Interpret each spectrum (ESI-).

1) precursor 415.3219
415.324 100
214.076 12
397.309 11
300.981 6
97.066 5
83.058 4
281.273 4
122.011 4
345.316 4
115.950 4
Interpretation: Tentative composition C27H43O3-. The spectrum may be mixed. Elutes at 0.5 min. Energy setting: 28.

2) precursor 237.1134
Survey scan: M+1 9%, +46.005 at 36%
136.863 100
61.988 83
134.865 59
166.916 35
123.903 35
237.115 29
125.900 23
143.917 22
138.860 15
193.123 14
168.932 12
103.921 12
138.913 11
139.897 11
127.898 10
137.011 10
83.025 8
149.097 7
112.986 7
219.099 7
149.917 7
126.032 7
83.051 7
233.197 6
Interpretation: Tentative composition C13H17O4-. Much of the strong signal is not assigned to this ion. Elutes at 0.6 min. Energy setting: 28.

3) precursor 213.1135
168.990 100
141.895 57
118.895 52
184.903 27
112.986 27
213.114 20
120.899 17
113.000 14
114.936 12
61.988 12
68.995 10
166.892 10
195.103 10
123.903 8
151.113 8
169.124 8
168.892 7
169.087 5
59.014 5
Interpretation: Ion formula C11H17O4-; adduct and structure open. A better scan would help confirm this. Much of the strong signal is not assigned to this ion. The spectrum may be mixed. Elutes at 0.6 min. Energy setting: 28.

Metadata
Organism: Mus musculus
Acquired on: Thermo Q Exactive HF hybrid Orbitrap
Run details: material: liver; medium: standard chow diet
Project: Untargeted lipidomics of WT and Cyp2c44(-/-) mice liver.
